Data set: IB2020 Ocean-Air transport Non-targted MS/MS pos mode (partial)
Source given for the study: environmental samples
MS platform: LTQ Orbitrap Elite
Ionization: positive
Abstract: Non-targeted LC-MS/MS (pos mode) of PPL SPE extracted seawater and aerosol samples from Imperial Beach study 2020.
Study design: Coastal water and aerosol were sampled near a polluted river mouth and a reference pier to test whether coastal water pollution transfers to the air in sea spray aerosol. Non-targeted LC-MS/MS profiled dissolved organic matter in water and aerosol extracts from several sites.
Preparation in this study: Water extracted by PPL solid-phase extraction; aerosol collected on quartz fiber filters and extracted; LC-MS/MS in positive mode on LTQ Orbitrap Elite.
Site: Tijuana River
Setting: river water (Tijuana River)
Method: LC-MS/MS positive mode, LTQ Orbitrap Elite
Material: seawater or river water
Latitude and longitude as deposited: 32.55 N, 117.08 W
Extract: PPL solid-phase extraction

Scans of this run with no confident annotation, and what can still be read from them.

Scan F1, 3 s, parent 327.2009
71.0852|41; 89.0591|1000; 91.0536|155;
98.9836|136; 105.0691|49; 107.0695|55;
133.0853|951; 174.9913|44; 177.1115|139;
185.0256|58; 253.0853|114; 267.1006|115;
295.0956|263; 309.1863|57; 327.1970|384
Likely heptaethylene glycol, OCCOCCOCCOCCOCCOCCOCCO or a close isomer (C14H30O8, [M+H]+). (p = 0.82).
Peak assignments: m/z 327.1970 C14H31O8+ precursor | m/z 177.1115 C8H17O4+ loss of C6H14O4 | m/z 133.0853 C6H13O3+ loss of C8H18O5 | m/z 107.0695 C4H11O3+ | m/z 105.0691 C8H9+ | m/z 91.0536 C7H7+ | m/z 89.0591 C4H9O2+ | m/z 71.0852 C5H11+
Candidates for C14H30O8 [M+H]+, with the chance of each: heptaethylene glycol, OCCOCCOCCOCCOCCOCCOCCO (44%) | not listed (56%)

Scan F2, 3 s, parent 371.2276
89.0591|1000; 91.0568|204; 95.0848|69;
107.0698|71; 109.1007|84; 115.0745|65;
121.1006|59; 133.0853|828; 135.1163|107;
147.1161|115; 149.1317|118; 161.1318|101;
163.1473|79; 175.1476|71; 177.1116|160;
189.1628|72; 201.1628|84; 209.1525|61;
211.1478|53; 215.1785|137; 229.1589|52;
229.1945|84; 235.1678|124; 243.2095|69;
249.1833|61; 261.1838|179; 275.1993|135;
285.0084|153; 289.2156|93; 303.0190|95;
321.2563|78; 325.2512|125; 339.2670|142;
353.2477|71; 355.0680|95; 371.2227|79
Best ion formula, uncertain: C16H35O9+. (p = 0.57).
Peak assignments: m/z 371.2227 C16H35O9+ precursor | m/z 235.1678 C15H23O2+ loss of CH12O7 | m/z 209.1525 C13H21O2+ loss of C3H14O7 | m/z 201.1628 C15H21+ loss of CH14O9 | m/z 189.1628 C14H21+ loss of C2H14O9 | m/z 177.1116 C8H17O4+ loss of C8H18O5 | m/z 175.1476 C13H19+ loss of C3H16O9 | m/z 163.1473 C12H19+ | m/z 161.1318 C12H17+ | m/z 149.1317 C11H17+ | m/z 147.1161 C11H15+ | m/z 135.1163 C10H15+ | m/z 133.0853 C6H13O3+ | m/z 121.1006 C9H13+ | m/z 115.0745 C6H11O2+ | m/z 109.1007 C8H13+ | m/z 107.0698 C4H11O3+ | m/z 95.0848 C7H11+ | m/z 89.0591 C4H9O2+

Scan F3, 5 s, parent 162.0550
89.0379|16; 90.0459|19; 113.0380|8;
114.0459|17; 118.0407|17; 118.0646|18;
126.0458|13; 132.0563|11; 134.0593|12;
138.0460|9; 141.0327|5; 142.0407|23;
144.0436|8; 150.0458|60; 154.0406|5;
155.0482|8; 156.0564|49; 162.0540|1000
Ion formula C9H8NO2+; adduct and structure open.

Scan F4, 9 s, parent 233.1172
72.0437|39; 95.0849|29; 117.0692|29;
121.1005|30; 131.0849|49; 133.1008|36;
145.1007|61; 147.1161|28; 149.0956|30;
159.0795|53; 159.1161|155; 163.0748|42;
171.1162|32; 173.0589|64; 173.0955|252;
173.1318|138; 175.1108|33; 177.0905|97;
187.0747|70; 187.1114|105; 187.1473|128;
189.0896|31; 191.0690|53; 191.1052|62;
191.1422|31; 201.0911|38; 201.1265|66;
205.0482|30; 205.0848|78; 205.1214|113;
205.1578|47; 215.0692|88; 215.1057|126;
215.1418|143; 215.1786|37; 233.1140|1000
Neutral losses: H2O to 215.1057, CO to 205.1214, C2H4O2 to 173.0955, C2H2O3 to 159.1161. Small ions: 173.1318 C13H17+, 171.1162 C13H15+, 159.1161 C12H15+, 159.0795 C11H11O+, 149.0956 C10H13O+, 147.1161 C11H15+, 145.1007 C11H13+, 133.1008 C10H13+, 131.0849 C10H11+, 121.1005 C9H13+, 117.0692 C9H9+, 95.0849 C7H11+, 72.0437 C3H6NO+.

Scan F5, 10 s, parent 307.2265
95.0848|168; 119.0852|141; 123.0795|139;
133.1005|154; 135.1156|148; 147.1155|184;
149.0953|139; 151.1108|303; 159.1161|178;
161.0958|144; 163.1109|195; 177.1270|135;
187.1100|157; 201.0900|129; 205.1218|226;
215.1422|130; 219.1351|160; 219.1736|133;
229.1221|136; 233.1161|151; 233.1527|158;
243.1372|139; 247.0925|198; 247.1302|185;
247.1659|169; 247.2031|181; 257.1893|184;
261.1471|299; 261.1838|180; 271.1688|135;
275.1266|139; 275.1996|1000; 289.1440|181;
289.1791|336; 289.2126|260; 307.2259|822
Neutral losses: CH4O to 275.1996, C2H6O to 261.1838, C2H4O2 to 247.2031. Small ions: 163.1109 C11H15O+, 159.1161 C12H15+, 151.1108 C10H15O+, 149.0953 C10H13O+, 133.1005 C10H13+, 119.0852 C9H11+, 95.0848 C7H11+.

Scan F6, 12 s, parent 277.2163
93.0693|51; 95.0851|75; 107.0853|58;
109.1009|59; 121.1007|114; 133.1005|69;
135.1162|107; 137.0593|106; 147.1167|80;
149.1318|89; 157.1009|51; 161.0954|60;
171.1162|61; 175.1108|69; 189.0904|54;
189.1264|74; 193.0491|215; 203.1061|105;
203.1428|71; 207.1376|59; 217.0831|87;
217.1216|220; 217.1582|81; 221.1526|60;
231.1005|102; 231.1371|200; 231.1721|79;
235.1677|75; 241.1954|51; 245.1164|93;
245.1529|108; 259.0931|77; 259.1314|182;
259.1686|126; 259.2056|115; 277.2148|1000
Ion formula C18H29O2+; adduct and structure open.

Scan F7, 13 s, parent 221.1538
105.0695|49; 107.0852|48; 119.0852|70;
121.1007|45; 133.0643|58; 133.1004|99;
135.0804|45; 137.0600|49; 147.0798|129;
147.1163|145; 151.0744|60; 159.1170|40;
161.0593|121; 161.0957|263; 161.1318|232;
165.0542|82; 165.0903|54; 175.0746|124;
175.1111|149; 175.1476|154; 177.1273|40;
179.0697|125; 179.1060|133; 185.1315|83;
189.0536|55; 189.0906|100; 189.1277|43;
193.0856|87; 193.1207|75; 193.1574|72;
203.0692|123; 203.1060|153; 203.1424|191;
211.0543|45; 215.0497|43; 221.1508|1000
Neutral losses: H2O to 203.1424, CH2O2 to 175.1476, C2H6O to 175.1111, C2H4O2 to 161.1318. Candidate ion formulas, none certain: C14H21O2+, score 0.84. Under C14H21O2+: fragment formulas: 203.1424 C14H19O+, 193.1574 C13H21O+, 193.1207 C12H17O2+, 185.1315 C14H17+, 179.1060 C11H15O2+, 177.1273 C12H17O+, 175.1476 C13H19+, 175.1111 C12H15O+, 165.0903 C10H13O2+, 161.1318 C12H17+, 161.0957 C11H13O+, 159.1170 C12H15+, 151.0744 C9H11O2+, 147.1163 C11H15+, 147.0798 C10H11O+, 137.0600 C8H9O2+, 135.0804 C9H11O+, 133.1004 C10H13+, 133.0643 C9H9O+, 121.1007 C9H13+, 119.0852 C9H11+, 107.0852 C8H11+, 105.0695 C8H9+.

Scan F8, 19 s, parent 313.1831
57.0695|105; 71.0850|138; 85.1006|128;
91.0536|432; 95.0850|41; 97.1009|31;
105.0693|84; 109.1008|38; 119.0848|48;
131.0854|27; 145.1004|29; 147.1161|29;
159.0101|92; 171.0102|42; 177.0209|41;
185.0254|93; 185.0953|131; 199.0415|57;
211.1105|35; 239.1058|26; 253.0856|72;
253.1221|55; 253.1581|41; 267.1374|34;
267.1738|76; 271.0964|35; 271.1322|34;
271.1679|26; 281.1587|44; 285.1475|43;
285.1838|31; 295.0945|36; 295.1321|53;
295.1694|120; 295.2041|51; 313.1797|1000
Candidate ion formulas, none certain: C17H29O3S+, score 0.82. Under C17H29O3S+: assigned ions: 199.0415 C9H11O3S+, 185.0254 C8H9O3S+, 171.0102 C7H7O3S+, 159.0101 C6H7O3S+, 147.1161 C11H15+, 145.1004 C11H13+, 131.0854 C10H11+, 119.0848 C9H11+, 109.1008 C8H13+, 105.0693 C8H9+, 97.1009 C7H13+, 95.0850 C7H11+, 91.0536 C7H7+, 85.1006 C6H13+, 71.0850 C5H11+, 57.0695 C4H9+.

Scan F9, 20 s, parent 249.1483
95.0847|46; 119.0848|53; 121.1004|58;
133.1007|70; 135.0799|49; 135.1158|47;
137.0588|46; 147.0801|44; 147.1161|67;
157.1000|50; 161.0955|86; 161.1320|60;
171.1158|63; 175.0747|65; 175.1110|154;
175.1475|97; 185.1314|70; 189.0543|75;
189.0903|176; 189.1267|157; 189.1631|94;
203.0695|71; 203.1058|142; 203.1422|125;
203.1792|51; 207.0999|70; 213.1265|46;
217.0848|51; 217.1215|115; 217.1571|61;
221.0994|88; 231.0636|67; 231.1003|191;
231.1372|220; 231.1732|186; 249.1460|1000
Neutral losses: H2O to 231.1372, CH2O2 to 203.1422, C2H6O to 203.1058, C2H4O2 to 189.1267. Small ions: 171.1158 C13H15+, 161.1320 C12H17+, 147.1161 C11H15+, 135.0799 C9H11O+, 133.1007 C10H13+, 121.1004 C9H13+, 119.0848 C9H11+, 95.0847 C7H11+.

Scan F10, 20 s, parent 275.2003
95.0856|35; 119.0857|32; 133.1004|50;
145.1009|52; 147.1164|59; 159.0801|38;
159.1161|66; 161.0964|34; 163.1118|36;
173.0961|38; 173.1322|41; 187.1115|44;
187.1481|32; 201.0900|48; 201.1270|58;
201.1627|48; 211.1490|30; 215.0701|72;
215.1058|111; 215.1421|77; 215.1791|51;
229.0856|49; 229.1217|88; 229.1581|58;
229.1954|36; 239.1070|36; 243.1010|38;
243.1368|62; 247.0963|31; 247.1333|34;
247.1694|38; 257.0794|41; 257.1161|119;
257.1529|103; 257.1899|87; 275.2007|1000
Best ion formula, uncertain: C18H27O2+.

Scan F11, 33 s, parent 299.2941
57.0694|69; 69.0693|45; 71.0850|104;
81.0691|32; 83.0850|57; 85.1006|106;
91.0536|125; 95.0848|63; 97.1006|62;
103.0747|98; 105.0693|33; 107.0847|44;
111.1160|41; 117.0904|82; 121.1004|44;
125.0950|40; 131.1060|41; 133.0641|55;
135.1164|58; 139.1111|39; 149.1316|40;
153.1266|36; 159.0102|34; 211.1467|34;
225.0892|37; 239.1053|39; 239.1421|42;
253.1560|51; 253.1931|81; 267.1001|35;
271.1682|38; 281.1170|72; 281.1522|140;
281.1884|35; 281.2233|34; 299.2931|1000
Likely formula C19H38O2 ([M+H]+, ion C19H39O2+). (p = 0.98).
Peak assignments: m/z 299.2931 C19H39O2+ precursor | m/z 153.1266 C10H17O+ loss of C9H22O | m/z 149.1316 C11H17+ loss of C8H22O2 | m/z 139.1111 C9H15O+ loss of C10H24O | m/z 135.1164 C10H15+ loss of C9H24O2 | m/z 131.1060 C7H15O2+ loss of C12H24 | m/z 125.0950 C8H13O+ loss of C11H26O | m/z 121.1004 C9H13+ loss of C10H26O2 | m/z 117.0904 C6H13O2+ loss of C13H26 | m/z 111.1160 C8H15+ loss of C11H24O2 | m/z 107.0847 C8H11+ loss of C11H28O2 | m/z 103.0747 C5H11O2+ loss of C14H28 | m/z 97.1006 C7H13+ | m/z 95.0848 C7H11+ | m/z 85.1006 C6H13+ | m/z 83.0850 C6H11+ | m/z 81.0691 C6H9+ | m/z 71.0850 C5H11+ | m/z 69.0693 C5H9+ | m/z 57.0694 C4H9+
Candidates for C19H38O2 [M+H]+, with the chance of each: Methyl stearate, CCCCCCCCCCCCCCCCCC(=O)OC (20%) | not listed (80%)

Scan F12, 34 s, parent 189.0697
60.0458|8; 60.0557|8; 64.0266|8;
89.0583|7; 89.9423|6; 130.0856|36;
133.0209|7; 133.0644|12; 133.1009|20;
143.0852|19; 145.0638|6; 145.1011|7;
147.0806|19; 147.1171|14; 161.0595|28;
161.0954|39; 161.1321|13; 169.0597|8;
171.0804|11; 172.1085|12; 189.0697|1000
Small ions: 130.0856 C6H12NO2+.

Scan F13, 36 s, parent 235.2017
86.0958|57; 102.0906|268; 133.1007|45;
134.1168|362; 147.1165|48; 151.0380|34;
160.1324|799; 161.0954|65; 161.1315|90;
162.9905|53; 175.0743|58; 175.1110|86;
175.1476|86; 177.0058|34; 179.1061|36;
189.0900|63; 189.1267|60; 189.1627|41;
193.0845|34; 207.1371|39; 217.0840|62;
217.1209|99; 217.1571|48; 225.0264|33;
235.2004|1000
Likely formula C11H26N2O3 ([M+H]+, ion C11H27N2O3+). Likely class: Organonitrogen compounds. A better scan would help confirm this. (p = 0.93).
Peak assignments: m/z 235.2004 C11H27N2O3+ precursor | m/z 160.1324 C8H18NO2+ loss of C3H9NO | m/z 134.1168 C6H16NO2+ loss of C5H11NO | m/z 102.0906 C5H12NO+ loss of C6H15NO2 | m/z 86.0958 C5H12N+ loss of C6H15NO3
Candidates for C11H26N2O3 [M+H]+, with the chance of each: 1-[2-[bis(2-hydroxypropyl)amino]ethylamino]propan-2-ol, CC(O)CNCCN(CC(C)O)CC(C)O (19%) | not listed (81%)

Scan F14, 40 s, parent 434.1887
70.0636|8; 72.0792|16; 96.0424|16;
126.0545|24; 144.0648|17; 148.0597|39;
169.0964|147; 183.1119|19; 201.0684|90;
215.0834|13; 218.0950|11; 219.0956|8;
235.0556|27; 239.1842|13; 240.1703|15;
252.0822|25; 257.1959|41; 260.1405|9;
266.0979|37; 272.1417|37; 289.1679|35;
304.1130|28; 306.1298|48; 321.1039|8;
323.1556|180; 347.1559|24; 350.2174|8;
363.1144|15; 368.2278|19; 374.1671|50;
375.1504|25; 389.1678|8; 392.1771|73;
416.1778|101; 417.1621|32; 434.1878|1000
Neutral losses: C2H2O to 392.1771, C2H4O2 to 374.1671. Small ions: 169.0964 C8H13N2O2+, 148.0597 C5H10NO4+, 144.0648 C6H10NO3+, 126.0545 C6H8NO2+.

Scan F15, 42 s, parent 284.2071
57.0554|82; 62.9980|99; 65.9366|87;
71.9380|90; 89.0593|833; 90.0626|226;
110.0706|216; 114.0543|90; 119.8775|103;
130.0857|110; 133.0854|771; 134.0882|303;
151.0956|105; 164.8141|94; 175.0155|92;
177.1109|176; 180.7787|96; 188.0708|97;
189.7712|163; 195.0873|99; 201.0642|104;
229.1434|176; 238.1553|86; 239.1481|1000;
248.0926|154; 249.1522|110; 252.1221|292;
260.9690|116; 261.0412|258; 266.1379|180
Likely formula C12H26O6 ([M+NH4]+, ion C12H30NO6+). A better scan would help confirm this. (p = 0.86).
Peak assignments: m/z 239.1481 C10H23O6+ loss of C2H7N | m/z 151.0956 C6H15O4+ loss of C6H15NO2 | m/z 133.0854 C6H13O3+ loss of C6H17NO3 | m/z 89.0593 C4H9O2+ loss of C8H21NO4
Candidates for C12H26O6 [M+NH4]+, with the chance of each: 3,6,9,12,15-Pentaoxaheptadecan-1-ol, CCOCCOCCOCCOCCOCCO (49%) | not listed (51%)

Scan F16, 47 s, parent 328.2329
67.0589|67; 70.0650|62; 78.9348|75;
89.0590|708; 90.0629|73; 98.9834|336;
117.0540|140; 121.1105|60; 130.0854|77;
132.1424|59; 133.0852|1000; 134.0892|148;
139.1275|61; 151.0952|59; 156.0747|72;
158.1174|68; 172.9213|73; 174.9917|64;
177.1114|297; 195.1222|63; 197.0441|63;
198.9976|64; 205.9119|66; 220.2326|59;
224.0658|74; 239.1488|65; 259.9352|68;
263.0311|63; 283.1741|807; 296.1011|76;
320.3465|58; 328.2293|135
Best ion formula, uncertain: C14H34NO7+. (p = 0.67).
Peak assignments: m/z 328.2293 C14H34NO7+ precursor | m/z 283.1741 C12H27O7+ loss of C2H7N | m/z 239.1488 C10H23O6+ loss of C4H11NO | m/z 195.1222 C8H19O5+ loss of C6H15NO2 | m/z 177.1114 C8H17O4+ loss of C6H17NO3 | m/z 158.1174 C8H16NO2+ loss of C6H18O5 | m/z 151.0952 C6H15O4+ loss of C8H19NO3 | m/z 133.0852 C6H13O3+ loss of C8H21NO4 | m/z 117.0540 C5H9O3+ | m/z 89.0590 C4H9O2+
Candidates for C14H30O7 [M+NH4]+, with the chance of each: CCOCCOCCOCCOCCOCCOCCO (30%) | not listed (70%)
